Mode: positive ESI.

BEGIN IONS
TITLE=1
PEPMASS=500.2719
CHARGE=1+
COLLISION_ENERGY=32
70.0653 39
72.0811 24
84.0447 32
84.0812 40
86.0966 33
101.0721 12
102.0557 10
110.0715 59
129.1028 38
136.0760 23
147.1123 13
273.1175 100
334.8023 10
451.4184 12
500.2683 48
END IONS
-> Ion C22H38N5O8+, likely [M+H]+ of C22H37N5O8; structure open. This scan alone may not settle the call. Confidence 0.88. Observed at 280 s.
Peaks: 70.0653: C4H8N+ | 72.0811: C4H10N+ | 84.0447: C4H6NO+ | 84.0812: C5H10N+ | 86.0966: C5H12N+ | 102.0557: C4H8NO2+ | 110.0715: C5H8N3+ | 129.1028: C6H13N2O+ | 136.0760: C8H10NO+ | 147.1123: C6H15N2O2+ | 500.2683: C22H38N5O8+ (precursor)

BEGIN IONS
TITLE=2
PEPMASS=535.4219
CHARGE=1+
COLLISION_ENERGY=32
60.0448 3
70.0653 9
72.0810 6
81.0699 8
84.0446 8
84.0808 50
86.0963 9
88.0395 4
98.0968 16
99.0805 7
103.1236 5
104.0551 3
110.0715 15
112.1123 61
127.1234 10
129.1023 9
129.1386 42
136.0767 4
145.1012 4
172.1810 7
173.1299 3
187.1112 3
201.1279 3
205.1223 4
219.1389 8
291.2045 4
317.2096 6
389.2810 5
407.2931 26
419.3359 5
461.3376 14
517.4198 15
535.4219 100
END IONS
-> Best ion formula, uncertain: C30H55N4O4+. Confidence 0.81. Observed at 280 s.
Peaks: 60.0448: C2H6NO+ | 70.0653: C4H8N+ | 72.0810: C4H10N+ | 81.0699: C6H9+ | 84.0446: C4H6NO+ | 84.0808: C5H10N+ | 86.0963: C5H12N+ | 88.0395: C3H6NO2+ | 98.0968: C6H12N+ | 99.0805: C6H11O+ | 103.1236: C5H15N2+ | 110.0715: C5H8N3+ | 112.1123: C7H14N+ | 127.1234: C7H15N2+ | 129.1023: C6H13N2O+ | 129.1386: C7H17N2+ | 136.0767: C8H10NO+ | 145.1012: C11H13+ | 172.1810: C9H22N3+ | 187.1112: C13H15O+ | 201.1279: C14H17O+ | 205.1223: C13H17O2+ | 219.1389: C14H19O2+ | 317.2096: C18H27N3O2+• | 389.2810: C23H37N2O3+ | 461.3376: C27H45N2O4+ loss of C3H10N2 | 535.4219: C30H55N4O4+ (precursor)

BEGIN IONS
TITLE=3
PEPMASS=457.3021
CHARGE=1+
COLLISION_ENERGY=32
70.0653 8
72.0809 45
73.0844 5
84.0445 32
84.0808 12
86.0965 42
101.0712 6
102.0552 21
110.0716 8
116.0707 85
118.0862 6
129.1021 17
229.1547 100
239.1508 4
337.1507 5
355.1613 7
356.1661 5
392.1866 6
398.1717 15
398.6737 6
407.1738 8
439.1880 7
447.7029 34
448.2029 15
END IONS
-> Best ion formula, uncertain: C22H41N4O6+. Confidence 0.76. The spectrum may be mixed. Observed at 281 s.
Peaks: 70.0653: C4H8N+ | 72.0809: C4H10N+ | 84.0445: C4H6NO+ | 84.0808: C5H10N+ | 86.0965: C5H12N+ | 101.0712: C4H9N2O+ | 102.0552: C4H8NO2+ | 110.0716: C5H8N3+ | 116.0707: C5H10NO2+ | 118.0862: C5H12NO2+ | 129.1021: C6H13N2O+ | 229.1547: C11H21N2O3+ | 239.1508: C11H19N4O2+

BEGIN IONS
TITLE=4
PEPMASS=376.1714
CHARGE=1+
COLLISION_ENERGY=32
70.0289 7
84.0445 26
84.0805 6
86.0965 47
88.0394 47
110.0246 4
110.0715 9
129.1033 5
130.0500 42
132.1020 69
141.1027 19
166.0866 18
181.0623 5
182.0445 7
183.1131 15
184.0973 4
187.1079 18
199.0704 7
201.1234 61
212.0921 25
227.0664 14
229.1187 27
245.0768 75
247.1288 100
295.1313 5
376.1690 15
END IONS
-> Tentatively CC(C)CC(NC(=O)CCC(N)C(=O)O)C(=O)NC(CC(=O)O)C(=O)O or a related isomer (C15H25N3O8, [M+H]+). Class: Carboxylic acids and derivatives. Confidence 0.51. Observed at 284 s.
Peaks: 70.0289: C3H4NO+ | 84.0445: C4H6NO+ | 84.0805: C5H10N+ | 86.0965: C5H12N+ | 88.0394: C3H6NO2+ | 110.0246: C5H4NO2+ | 110.0715: C5H8N3+ | 129.1033: C6H13N2O+ | 130.0500: C5H8NO3+ | 132.1020: C6H14NO2+ | 141.1027: C7H13N2O+ | 166.0866: C9H12NO2+ | 182.0445: C8H8NO4+ | 183.1131: C9H15N2O2+ | 184.0973: C9H14NO3+ | 187.1079: C8H15N2O3+ | 201.1234: C9H17N2O3+ | 212.0921: C10H14NO4+ | 227.0664: C9H11N2O5+ | 229.1187: C10H17N2O4+ | 245.0768: C9H13N2O6+ | 247.1288: C10H19N2O5+ | 376.1690: C15H26N3O8+ (precursor)

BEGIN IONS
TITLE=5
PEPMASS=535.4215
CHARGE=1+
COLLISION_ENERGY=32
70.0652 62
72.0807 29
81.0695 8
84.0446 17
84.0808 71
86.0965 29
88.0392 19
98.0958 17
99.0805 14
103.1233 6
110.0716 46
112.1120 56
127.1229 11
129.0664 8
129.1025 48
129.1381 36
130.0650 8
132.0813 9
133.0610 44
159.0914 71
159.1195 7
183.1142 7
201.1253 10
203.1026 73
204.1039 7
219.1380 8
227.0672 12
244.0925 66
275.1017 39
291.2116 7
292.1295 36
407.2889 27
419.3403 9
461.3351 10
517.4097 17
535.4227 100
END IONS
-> Best ion formula, uncertain: C30H55N4O4+. This scan alone may not settle the call. Confidence 0.79. The spectrum may be mixed. Observed at 286 s.
Peaks: 70.0652: C4H8N+ | 72.0807: C4H10N+ | 81.0695: C6H9+ | 84.0446: C4H6NO+ | 84.0808: C5H10N+ | 86.0965: C5H12N+ | 88.0392: C3H6NO2+ | 98.0958: C6H12N+ | 99.0805: C6H11O+ | 103.1233: C5H15N2+ | 110.0716: C5H8N3+ | 112.1120: C7H14N+ | 127.1229: C7H15N2+ | 129.0664: C5H9N2O2+ | 129.1025: C6H13N2O+ | 129.1381: C7H17N2+ | 130.0650: C9H8N+ | 132.0813: C9H10N+ | 133.0610: C4H9N2O3+ | 159.0914: C10H11N2+ | 201.1253: C12H15N3+• | 203.1026: C8H15N2O4+ | 219.1380: C14H19O2+ | 291.2116: C22H27+ | 292.1295: C14H18N3O4+ | 419.3403: C26H45NO3+• | 535.4227: C30H55N4O4+ (precursor)

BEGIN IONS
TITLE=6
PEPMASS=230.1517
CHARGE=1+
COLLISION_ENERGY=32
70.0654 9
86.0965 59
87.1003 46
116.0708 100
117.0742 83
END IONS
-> By mass alone: 116.0708 C5H10NO2+, 86.0965 C5H12N+, 70.0654 C4H8N+. Often a marker: 86.0965 (leucine or isoleucine immonium); isomers are possible. No confident formula. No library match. The spectrum may be mixed. Observed at 287 s.

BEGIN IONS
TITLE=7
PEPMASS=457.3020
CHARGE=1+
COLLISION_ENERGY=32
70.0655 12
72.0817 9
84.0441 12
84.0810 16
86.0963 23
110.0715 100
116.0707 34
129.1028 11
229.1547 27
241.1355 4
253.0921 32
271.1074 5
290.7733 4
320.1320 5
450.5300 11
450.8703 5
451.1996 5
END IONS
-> Best ion formula, uncertain: C22H41N4O6+. This scan alone may not settle the call. Confidence 0.75. Observed at 290 s.
Peaks: 70.0655: C4H8N+ | 72.0817: C4H10N+ | 84.0441: C4H6NO+ | 84.0810: C5H10N+ | 86.0963: C5H12N+ | 110.0715: C5H8N3+ | 116.0707: C5H10NO2+ | 129.1028: C6H13N2O+ | 229.1547: C11H21N2O3+
Chance of each structure for C11H20N2O3 [2M+H]+: Leucylproline, CC(C)CC(N)C(=O)N1CCCC1C(=O)O, p=10% | H-Ile-Pro-OH, CCC(C)C(N)C(=O)N1CCCC1C(=O)O, p=3% | other, p=87%

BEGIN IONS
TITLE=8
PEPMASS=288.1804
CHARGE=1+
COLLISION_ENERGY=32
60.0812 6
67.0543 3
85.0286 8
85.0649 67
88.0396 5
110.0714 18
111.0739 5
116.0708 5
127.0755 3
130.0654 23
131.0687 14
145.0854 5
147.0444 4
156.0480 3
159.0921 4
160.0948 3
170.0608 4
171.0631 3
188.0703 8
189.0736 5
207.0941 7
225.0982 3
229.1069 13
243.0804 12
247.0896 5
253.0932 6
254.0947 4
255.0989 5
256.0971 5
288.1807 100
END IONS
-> Best ion formula, uncertain: C14H26NO5+. Confidence 0.50. The spectrum may be mixed. Observed at 290 s.
Peaks: 60.0812: C3H10N+ | 67.0543: C5H7+ | 85.0286: C4H5O2+ | 85.0649: C5H9O+ | 88.0396: C3H6NO2+ | 116.0708: C5H10NO2+ | 127.0755: C7H11O2+ | 130.0654: C9H8N+ | 145.0854: C7H13O3+ | 147.0444: C9H7O2+ | 229.1069: C11H17O5+ loss of C3H9N | 288.1807: C14H26NO5+ (precursor)
Chance of each structure for C14H25NO5 [M+H]+: C[N+](C)(C)CC(CC(=O)[O-])OC(=O)CC1CCCCO1 (in silico), p=9% | other, p=91%

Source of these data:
Mass spectrometer: Thermo Q Exactive HF-X Orbitrap
Run type: pooled QC
This injection: material: Seminal plasma; chromatography: Reversed phase; Acquity UPLC HSS T3 C18 (100 x 2.1mm, 1.8um)
Study: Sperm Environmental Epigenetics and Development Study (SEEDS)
